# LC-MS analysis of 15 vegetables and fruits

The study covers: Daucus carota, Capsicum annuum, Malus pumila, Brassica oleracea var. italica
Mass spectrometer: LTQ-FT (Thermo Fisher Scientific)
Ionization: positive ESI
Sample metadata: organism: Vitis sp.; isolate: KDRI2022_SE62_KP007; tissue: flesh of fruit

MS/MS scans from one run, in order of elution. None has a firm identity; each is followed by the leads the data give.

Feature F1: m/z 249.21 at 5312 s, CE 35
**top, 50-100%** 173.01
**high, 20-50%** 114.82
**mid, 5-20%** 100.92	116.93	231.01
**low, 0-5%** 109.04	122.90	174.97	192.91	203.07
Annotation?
Ion formula probably C13H29O4+. This spectrum alone may not be enough to confirm it.

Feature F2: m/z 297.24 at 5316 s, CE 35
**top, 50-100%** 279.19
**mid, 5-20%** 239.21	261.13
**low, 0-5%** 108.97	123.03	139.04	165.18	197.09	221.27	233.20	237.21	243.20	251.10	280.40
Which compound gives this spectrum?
Ion formula probably C18H33O3+. This spectrum alone may not be enough to confirm it.

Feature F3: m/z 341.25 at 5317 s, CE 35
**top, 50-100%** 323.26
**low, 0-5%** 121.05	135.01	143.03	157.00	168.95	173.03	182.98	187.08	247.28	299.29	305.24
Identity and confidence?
Ion formula probably C23H33O2+. This spectrum alone may not be enough to confirm it.

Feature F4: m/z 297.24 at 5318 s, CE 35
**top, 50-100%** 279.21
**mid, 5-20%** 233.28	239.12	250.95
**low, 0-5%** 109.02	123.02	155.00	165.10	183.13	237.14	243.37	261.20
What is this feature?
Ion formula probably C18H33O3+. This spectrum alone may not be enough to confirm it.

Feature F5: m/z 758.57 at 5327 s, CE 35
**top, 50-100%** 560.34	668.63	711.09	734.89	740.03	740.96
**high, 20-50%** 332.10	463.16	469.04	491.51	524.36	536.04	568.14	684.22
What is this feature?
Ion formula probably C42H81NO8P+. This spectrum alone may not be enough to confirm it.

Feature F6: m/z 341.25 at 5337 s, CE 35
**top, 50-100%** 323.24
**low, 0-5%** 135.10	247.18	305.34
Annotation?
Ion formula probably C23H33O2+. This spectrum alone may not be enough to confirm it.

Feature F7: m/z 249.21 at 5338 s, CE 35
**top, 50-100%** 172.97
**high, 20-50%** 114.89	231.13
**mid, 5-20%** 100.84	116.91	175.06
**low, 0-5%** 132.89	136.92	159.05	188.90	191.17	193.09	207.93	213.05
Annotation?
Ion formula probably C13H29O4+. This spectrum alone may not be enough to confirm it.

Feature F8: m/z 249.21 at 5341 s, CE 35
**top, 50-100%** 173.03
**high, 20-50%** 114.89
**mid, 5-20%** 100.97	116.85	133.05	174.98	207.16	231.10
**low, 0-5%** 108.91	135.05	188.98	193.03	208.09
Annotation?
Ion formula probably C13H29O4+. This spectrum alone may not be enough to confirm it.

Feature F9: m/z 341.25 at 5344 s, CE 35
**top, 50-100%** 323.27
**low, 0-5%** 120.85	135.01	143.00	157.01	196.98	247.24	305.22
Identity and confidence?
Ion formula probably C23H33O2+. This spectrum alone may not be enough to confirm it.

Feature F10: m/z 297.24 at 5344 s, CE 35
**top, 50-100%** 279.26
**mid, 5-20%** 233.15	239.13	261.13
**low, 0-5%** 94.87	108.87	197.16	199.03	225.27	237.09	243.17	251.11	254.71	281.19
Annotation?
Ion formula probably C18H33O3+. This spectrum alone may not be enough to confirm it.

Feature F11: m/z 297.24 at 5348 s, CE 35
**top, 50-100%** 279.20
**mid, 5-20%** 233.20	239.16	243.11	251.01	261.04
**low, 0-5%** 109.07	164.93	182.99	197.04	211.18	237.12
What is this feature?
Ion formula probably C18H33O3+. This spectrum alone may not be enough to confirm it.

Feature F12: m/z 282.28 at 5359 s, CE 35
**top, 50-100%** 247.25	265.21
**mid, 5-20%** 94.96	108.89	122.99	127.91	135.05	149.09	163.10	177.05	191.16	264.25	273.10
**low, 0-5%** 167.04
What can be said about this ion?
Ion formula probably C18H36NO+. This spectrum alone may not be enough to confirm it.

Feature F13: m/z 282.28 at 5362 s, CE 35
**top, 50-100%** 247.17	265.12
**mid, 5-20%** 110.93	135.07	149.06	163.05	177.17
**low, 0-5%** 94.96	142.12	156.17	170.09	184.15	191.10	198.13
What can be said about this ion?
Ion formula probably C18H36NO+. This spectrum alone may not be enough to confirm it.

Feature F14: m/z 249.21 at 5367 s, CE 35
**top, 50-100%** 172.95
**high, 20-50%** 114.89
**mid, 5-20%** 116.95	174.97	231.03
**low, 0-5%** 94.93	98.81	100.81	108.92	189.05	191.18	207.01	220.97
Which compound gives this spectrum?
Ion formula probably C13H29O4+. This spectrum alone may not be enough to confirm it.

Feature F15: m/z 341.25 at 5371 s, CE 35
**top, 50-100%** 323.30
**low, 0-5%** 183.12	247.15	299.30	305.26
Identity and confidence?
Ion formula probably C23H33O2+. This spectrum alone may not be enough to confirm it.

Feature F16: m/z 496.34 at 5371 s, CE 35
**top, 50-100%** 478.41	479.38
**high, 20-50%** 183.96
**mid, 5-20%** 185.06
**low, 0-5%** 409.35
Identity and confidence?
Ion formula probably C24H51NO7P+. This spectrum alone may not be enough to confirm it.

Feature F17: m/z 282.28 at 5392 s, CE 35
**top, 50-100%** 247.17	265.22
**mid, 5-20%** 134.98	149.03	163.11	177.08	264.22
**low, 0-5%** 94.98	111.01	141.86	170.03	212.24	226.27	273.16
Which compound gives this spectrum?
Ion formula probably C18H36NO+. This spectrum alone may not be enough to confirm it.

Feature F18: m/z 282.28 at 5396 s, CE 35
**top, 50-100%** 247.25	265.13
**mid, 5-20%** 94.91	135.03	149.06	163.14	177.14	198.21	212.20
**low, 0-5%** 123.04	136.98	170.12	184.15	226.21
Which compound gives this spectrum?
Ion formula probably C18H36NO+. This spectrum alone may not be enough to confirm it.

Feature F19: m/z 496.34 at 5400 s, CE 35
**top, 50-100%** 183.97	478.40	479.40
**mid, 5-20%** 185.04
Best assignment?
Ion formula probably C24H51NO7P+. This spectrum alone may not be enough to confirm it.

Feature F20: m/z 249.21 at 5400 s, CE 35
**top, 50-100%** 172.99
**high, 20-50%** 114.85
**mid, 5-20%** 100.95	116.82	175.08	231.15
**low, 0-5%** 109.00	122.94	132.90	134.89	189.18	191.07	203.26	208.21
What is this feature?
Ion formula probably C13H29O4+. This spectrum alone may not be enough to confirm it.

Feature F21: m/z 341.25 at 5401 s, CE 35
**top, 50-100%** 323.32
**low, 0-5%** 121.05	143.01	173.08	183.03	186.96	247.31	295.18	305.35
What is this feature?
Ion formula probably C23H33O2+. This spectrum alone may not be enough to confirm it.

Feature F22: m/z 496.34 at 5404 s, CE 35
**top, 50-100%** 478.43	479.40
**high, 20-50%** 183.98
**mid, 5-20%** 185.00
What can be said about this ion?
Ion formula probably C24H51NO7P+. This spectrum alone may not be enough to confirm it.

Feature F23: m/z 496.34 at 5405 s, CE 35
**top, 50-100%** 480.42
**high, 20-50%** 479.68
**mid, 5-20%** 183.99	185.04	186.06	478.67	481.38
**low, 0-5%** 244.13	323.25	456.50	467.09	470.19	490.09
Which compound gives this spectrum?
Ion formula probably C24H51NO7P+. This spectrum alone may not be enough to confirm it.

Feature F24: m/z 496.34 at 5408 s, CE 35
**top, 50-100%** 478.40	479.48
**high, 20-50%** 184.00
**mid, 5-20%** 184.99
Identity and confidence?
Ion formula probably C24H51NO7P+. This spectrum alone may not be enough to confirm it.

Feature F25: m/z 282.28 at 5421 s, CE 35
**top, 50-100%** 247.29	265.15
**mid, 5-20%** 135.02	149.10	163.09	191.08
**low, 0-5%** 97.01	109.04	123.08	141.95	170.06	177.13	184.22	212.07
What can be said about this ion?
Ion formula probably C18H36NO+. This spectrum alone may not be enough to confirm it.

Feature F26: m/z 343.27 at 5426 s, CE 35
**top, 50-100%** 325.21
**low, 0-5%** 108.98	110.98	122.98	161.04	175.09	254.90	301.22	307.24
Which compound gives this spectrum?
Ion formula probably C20H39O2S+. This spectrum alone may not be enough to confirm it.

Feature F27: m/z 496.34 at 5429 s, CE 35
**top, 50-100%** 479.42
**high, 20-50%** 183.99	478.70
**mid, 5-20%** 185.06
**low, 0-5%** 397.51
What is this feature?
Ion formula probably C24H51NO7P+. This spectrum alone may not be enough to confirm it.

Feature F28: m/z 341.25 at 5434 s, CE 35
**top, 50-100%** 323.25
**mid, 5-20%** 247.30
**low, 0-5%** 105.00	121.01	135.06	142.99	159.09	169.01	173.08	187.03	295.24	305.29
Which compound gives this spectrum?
Ion formula probably C23H33O2+. This spectrum alone may not be enough to confirm it.

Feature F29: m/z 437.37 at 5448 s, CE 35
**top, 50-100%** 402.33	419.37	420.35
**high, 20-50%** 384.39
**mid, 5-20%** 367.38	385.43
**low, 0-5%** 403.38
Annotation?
Ion formula probably C26H49N2O3+. This spectrum alone may not be enough to confirm it.
